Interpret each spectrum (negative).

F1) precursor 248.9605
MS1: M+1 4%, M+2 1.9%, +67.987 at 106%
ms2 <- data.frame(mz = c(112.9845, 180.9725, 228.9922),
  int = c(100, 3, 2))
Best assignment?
Reads as salt cluster ion (C4O4F6Na-). Confidence 0.97. Eluted at 7.1 min. Energy setting: 40.

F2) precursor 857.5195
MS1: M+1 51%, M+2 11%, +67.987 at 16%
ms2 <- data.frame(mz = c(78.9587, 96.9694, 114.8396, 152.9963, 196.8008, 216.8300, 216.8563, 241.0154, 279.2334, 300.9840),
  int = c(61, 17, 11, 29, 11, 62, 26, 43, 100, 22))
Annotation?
Best ion formula, uncertain: C45H78O13P-. This scan alone may not settle the call. Eluted at 7.1 min. Energy setting: 40.

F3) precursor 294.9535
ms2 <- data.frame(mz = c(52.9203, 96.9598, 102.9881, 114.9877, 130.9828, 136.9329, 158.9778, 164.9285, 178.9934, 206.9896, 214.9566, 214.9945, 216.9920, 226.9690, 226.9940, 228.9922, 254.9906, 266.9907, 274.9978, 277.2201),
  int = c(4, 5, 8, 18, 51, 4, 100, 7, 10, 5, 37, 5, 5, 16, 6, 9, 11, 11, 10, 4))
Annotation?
Likely inorganic or metal-containing ion. Confidence 0.80. The spectrum may be mixed. Eluted at 7.1 min. Energy setting: 40.

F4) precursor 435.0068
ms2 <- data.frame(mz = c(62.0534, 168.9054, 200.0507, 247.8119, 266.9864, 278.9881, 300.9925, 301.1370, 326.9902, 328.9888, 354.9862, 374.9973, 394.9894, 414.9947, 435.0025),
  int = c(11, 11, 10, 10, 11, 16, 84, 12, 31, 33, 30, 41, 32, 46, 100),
  label = c(NA, NA, NA, NA, NA, NA, "C13H5F4O2S-", NA, "C12H5F6O2S-", NA, "C13H8F5O2S2-", "C13H8F7NS2-•", NA, NA, "precursor"))
Identity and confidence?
Best ion formula, uncertain: C14H10F7N2O2S2-. This scan alone may not settle the call. Confidence 0.73. The spectrum may be mixed. Eluted at 7.1 min. Energy setting: 40.

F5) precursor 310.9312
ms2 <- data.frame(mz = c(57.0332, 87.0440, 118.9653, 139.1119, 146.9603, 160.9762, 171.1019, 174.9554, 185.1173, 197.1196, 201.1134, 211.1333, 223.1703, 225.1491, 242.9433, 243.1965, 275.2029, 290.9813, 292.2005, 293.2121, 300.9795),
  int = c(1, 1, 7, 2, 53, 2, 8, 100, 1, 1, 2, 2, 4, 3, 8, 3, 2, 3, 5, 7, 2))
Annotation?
Likely inorganic or metal-containing ion. Confidence 0.80. The spectrum may be mixed. Eluted at 7.1 min. Energy setting: 40.

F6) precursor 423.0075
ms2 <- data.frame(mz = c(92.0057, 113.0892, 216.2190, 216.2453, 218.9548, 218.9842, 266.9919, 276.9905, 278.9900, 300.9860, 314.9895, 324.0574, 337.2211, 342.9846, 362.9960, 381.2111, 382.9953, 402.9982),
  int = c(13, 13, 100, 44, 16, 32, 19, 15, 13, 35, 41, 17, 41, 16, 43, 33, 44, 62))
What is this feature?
Likely inorganic or metal-containing ion. This scan alone may not settle the call. Confidence 0.78. The spectrum may be mixed. Eluted at 7.1 min. Energy setting: 40.

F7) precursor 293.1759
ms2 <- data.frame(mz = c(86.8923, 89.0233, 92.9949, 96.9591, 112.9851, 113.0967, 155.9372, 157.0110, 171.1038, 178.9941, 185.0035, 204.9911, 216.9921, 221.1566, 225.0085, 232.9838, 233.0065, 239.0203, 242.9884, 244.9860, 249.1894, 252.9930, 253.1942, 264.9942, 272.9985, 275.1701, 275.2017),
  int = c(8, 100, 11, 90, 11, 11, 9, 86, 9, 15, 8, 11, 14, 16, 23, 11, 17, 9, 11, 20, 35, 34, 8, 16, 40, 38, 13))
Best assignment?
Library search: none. No confident formula. The spectrum may be mixed. Eluted at 7.1 min. Energy setting: 40.

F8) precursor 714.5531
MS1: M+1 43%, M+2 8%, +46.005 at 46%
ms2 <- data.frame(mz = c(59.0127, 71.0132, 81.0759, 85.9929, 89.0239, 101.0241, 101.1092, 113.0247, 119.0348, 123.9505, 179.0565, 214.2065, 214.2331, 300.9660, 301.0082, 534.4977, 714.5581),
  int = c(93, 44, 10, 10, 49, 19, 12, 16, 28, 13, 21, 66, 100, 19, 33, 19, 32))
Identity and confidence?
Composition C40H76NO9-; not identified further. This scan alone may not settle the call. Eluted at 7.1 min. Energy setting: 40.

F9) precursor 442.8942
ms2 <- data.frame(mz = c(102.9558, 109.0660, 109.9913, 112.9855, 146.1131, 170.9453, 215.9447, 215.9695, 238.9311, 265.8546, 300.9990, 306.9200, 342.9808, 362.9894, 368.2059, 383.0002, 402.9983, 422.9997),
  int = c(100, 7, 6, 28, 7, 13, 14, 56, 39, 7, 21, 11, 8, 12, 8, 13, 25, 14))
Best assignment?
Likely inorganic or metal-containing ion. This scan alone may not settle the call. Confidence 0.78. The spectrum may be mixed. Eluted at 7.1 min. Energy setting: 40.

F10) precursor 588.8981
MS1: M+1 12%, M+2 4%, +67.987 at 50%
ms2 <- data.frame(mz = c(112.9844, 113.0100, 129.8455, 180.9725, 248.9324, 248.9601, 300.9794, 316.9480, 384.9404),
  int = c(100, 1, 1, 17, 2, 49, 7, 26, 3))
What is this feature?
Likely inorganic or metal-containing ion. Confidence 0.80. Eluted at 7.2 min. Energy setting: 40.

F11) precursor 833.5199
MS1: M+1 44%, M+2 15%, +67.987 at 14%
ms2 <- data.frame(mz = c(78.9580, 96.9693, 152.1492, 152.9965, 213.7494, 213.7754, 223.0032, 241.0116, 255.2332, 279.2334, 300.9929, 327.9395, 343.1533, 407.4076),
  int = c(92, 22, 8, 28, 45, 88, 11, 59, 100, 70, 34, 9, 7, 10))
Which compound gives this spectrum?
Composition C43H78O13P-; not identified further. Eluted at 7.2 min. Energy setting: 40.

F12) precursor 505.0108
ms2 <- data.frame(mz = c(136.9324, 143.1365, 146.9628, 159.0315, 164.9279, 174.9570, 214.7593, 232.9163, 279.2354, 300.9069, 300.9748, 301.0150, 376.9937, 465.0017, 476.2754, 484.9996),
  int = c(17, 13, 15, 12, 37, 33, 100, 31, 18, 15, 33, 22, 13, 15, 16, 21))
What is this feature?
Likely inorganic or metal-containing ion. This scan alone may not settle the call. Confidence 0.78. The spectrum may be mixed. Eluted at 7.2 min. Energy setting: 40.

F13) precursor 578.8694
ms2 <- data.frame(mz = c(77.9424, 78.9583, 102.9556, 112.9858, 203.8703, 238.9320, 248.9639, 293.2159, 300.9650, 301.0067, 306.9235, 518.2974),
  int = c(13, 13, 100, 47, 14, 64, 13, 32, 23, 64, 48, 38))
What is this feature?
Likely inorganic or metal-containing ion. Confidence 0.80. The spectrum may be mixed. Eluted at 7.2 min. Energy setting: 40.

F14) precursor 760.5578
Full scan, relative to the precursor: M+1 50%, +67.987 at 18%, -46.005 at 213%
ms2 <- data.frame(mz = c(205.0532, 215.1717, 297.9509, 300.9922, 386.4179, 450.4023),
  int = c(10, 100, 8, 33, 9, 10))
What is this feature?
Best ion formula, uncertain: C41H78NO11-. This ion alone may not settle the call. Much of the strong signal is not assigned to this ion. Eluted at 7.2 min. Energy setting: 40.

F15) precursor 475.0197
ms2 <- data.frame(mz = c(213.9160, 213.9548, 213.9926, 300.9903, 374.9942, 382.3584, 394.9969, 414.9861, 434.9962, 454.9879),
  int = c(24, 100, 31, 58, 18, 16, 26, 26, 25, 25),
  label = c(NA, NA, NA, NA, "C17H8Cl2FN3O2-•", NA, "C17H10Cl2FN2O4-", NA, "C16H10Cl2F3N3O4-•", NA))
What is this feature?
Best ion formula, uncertain: C18H12Cl2F3N4O4-. Confidence 0.41. The spectrum may be mixed. Eluted at 7.2 min. Energy setting: 40.

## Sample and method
Species: Triticum aestivum
Acquired on: Thermo Q Exactive HF-X Orbitrap
Study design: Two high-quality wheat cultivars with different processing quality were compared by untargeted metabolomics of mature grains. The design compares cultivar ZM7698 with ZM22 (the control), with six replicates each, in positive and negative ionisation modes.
Preparation in this study: Grains (100 mg) ground in liquid nitrogen, extracted with 80% methanol, diluted to 53% methanol. Hypersil Gold C18 column, 12-min gradient, Q Exactive HF-X, positive and negative polarity.
Strain: Zhengmai 7698
Method: negative polarity, C18
Material: grain
Extract: 80% methanol
Title: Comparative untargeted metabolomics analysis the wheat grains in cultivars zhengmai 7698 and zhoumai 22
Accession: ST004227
